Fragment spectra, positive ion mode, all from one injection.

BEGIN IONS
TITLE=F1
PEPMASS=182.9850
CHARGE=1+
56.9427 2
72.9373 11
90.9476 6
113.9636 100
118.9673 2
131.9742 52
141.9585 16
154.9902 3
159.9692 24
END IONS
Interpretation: Reads as inorganic or metal-containing ion. RT 6.6 min.

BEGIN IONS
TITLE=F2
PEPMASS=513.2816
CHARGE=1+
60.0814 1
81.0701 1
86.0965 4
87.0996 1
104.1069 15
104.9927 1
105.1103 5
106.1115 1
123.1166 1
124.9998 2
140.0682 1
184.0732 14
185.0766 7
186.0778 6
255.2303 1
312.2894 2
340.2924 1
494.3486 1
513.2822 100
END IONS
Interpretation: Small ions: 104.1069 C5H14NO+, 86.0965 C5H12N+. No formula scored well. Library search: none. RT 6.6 min.

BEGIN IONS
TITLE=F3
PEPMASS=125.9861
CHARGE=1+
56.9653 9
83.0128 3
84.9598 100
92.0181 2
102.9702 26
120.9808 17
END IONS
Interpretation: Reads as calcium adduct ion (CaC3H4NO2+). RT 6.6 min.

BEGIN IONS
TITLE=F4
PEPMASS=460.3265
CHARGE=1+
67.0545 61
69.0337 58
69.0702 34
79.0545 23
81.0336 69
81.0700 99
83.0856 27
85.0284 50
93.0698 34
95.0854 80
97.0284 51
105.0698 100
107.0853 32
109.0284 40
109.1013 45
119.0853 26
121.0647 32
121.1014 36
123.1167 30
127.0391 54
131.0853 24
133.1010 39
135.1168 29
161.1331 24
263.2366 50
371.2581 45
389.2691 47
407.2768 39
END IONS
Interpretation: A weak lead: FA 18:2 ester of glucose, C24H42O7, [M+NH4]+. RT 6.6 min.
Fragment ions: 67.0545 = C5H7+; 69.0337 = C4H5O+; 69.0702 = C5H9+; 79.0545 = C6H7+; 81.0336 = C5H5O+; 81.0700 = C6H9+; 83.0856 = C6H11+; 85.0284 = C4H5O2+; 93.0698 = C7H9+; 95.0854 = C7H11+; 97.0284 = C5H5O2+; 105.0698 = C8H9+; 107.0853 = C8H11+; 109.0284 = C6H5O2+; 109.1013 = C8H13+; 119.0853 = C9H11+; 121.0647 = C8H9O+; 121.1014 = C9H13+; 123.1167 = C9H15+; 127.0391 = C6H7O3+; 131.0853 = C10H11+; 133.1010 = C10H13+; 135.1168 = C10H15+; 161.1331 = C12H17+; 263.2366 = C18H31O+ (loss of C6H15NO6); 371.2581 = C24H35O3+ (loss of H11NO4); 389.2691 = C24H37O4+ (loss of H9NO3)

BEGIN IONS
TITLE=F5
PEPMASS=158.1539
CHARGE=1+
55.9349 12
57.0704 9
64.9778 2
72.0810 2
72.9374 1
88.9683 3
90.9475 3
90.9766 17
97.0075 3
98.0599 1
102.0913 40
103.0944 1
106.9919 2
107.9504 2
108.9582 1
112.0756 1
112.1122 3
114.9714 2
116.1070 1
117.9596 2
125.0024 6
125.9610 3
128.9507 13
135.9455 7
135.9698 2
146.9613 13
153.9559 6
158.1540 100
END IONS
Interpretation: Likely formula C9H19NO ([M+H]+, ion C9H20NO+). RT 6.6 min.

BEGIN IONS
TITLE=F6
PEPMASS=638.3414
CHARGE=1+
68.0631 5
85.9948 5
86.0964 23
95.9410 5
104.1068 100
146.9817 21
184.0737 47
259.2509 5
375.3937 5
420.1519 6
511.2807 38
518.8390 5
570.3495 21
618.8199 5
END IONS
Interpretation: Small ions: 104.1068 C5H14NO+, 86.0964 C5H12N+. No formula scored well. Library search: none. RT 6.6 min.

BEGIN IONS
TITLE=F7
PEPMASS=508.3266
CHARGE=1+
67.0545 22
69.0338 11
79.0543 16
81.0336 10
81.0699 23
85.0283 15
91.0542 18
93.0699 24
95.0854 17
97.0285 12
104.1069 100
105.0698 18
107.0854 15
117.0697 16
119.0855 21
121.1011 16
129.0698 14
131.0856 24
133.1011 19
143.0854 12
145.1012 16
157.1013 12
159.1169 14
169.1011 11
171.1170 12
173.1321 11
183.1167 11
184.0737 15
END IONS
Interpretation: Ion formula probably C28H46NO7+. RT 6.6 min.
Fragment ions: 67.0545 = C5H7+; 69.0338 = C4H5O+; 79.0543 = C6H7+; 81.0336 = C5H5O+; 81.0699 = C6H9+; 85.0283 = C4H5O2+; 91.0542 = C7H7+; 93.0699 = C7H9+; 95.0854 = C7H11+; 97.0285 = C5H5O2+; 104.1069 = C5H14NO+; 105.0698 = C8H9+; 107.0854 = C8H11+; 117.0697 = C9H9+; 119.0855 = C9H11+; 121.1011 = C9H13+; 129.0698 = C10H9+; 131.0856 = C10H11+; 133.1011 = C10H13+; 143.0854 = C11H11+; 145.1012 = C11H13+; 157.1013 = C12H13+; 159.1169 = C12H15+; 169.1011 = C13H13+; 171.1170 = C13H15+; 173.1321 = C13H17+; 183.1167 = C14H15+; 184.0737 = C9H12O4+•

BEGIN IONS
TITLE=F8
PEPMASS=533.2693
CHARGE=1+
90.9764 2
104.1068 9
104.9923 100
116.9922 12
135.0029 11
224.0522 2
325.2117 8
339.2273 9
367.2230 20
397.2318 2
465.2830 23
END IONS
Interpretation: Small ions: 104.1068 C5H14NO+. Ranked ion formulas (unconfirmed): C27H42N4O3PS+ (92% of fragment height). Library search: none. RT 6.7 min.

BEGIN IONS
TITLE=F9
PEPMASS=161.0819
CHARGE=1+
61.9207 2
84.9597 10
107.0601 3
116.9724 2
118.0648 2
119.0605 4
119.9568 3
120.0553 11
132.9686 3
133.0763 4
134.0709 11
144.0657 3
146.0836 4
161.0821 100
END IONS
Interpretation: The ion is C8H9N4+. RT 6.7 min.

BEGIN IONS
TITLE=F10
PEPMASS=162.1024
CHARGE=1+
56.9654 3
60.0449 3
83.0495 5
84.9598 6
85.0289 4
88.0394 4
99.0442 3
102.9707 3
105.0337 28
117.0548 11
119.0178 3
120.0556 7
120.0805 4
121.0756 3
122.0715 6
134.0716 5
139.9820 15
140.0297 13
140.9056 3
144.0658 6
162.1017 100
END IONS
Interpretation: The ion is C9H12N3+. A better scan would help confirm this. RT 6.7 min.

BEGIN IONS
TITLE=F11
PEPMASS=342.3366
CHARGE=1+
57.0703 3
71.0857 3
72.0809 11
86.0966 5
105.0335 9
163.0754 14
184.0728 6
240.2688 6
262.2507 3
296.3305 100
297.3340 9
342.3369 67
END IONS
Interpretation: Tentatively 2-(hexadecylamino)-3-methylbutanoic acid, CCCCCCCCCCCCCCCCNC(C(=O)O)C(C)C or a related isomer (C21H43NO2, [M+H]+). Class: Carboxylic acids and derivatives. RT 6.7 min.
Possible structures for C21H43NO2 [M+H]+ (probability): 2-(hexadecylamino)-3-methylbutanoic acid, CCCCCCCCCCCCCCCCNC(C(=O)O)C(C)C (0.70); CCCCCCCCCCCCCCCNC(C(=O)O)C(C)CC (0.12); none of these (0.18)
Fragment ions: 72.0809 = C4H10N+; 86.0966 = C5H12N+; 240.2688 = C16H34N+ (loss of C5H10O2); 296.3305 = C20H42N+ (loss of CH2O2); 342.3369 = C21H44NO2+ precursor

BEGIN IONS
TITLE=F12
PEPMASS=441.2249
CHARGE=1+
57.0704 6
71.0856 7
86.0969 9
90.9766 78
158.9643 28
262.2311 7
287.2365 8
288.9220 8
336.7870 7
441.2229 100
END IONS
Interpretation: Small ions: 86.0969 C5H12N+, 71.0856 C5H11+, 57.0704 C4H9+. No formula scored well. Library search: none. RT 6.7 min.

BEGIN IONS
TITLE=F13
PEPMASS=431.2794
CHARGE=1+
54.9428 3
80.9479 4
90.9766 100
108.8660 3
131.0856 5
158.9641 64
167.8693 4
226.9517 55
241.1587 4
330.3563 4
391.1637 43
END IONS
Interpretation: The ion is C26H39O5+. A better scan would help confirm this. Much of the strong signal is not assigned to this ion. RT 6.7 min.

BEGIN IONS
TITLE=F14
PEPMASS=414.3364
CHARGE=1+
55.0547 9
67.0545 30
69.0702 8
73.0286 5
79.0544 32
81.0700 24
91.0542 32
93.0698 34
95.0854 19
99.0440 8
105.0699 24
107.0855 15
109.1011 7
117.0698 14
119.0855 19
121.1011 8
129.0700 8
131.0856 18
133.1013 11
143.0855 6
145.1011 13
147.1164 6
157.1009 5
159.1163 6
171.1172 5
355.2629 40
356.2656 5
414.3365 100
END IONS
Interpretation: Probably FA 22:6 ester of choline, C27H44NO2, as [M]+. RT 6.7 min.
Fragment ions: 55.0547 = C4H7+; 67.0545 = C5H7+; 69.0702 = C5H9+; 73.0286 = C3H5O2+; 79.0544 = C6H7+; 81.0700 = C6H9+; 91.0542 = C7H7+; 93.0698 = C7H9+; 95.0854 = C7H11+; 99.0440 = C5H7O2+; 105.0699 = C8H9+; 107.0855 = C8H11+; 109.1011 = C8H13+; 117.0698 = C9H9+; 119.0855 = C9H11+; 121.1011 = C9H13+; 129.0700 = C10H9+; 131.0856 = C10H11+; 133.1013 = C10H13+; 143.0855 = C11H11+; 145.1011 = C11H13+; 147.1164 = C11H15+; 157.1009 = C12H13+; 159.1163 = C12H15+; 171.1172 = C13H15+; 355.2629 = C24H35O2+ (loss of C3H9N); 414.3365 = C27H44NO2+ precursor

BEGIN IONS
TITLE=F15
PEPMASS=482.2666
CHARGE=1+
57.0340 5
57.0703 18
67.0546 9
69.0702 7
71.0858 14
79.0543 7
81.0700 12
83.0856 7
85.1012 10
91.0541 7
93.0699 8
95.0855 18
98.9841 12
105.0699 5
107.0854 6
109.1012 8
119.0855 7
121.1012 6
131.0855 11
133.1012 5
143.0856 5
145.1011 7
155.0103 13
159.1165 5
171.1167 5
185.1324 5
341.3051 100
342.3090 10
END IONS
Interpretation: Small ions: 171.1167 C13H15+, 145.1011 C11H13+, 143.0856 C11H11+, 133.1012 C10H13+, 131.0855 C10H11+, 121.1012 C9H13+, 119.0855 C9H11+, 109.1012 C8H13+, 107.0854 C8H11+, 105.0699 C8H9+, 95.0855 C7H11+, 93.0699 C7H9+, 91.0541 C7H7+, 85.1012 C6H13+, 83.0856 C6H11+, 81.0700 C6H9+, 79.0543 C6H7+, 71.0858 C5H11+, 69.0702 C5H9+, 67.0546 C5H7+, 57.0703 C4H9+, 57.0340 C3H5O+. Ranked ion formulas (unconfirmed): C25H41NO6P+ (96% of fragment height). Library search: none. RT 6.7 min.
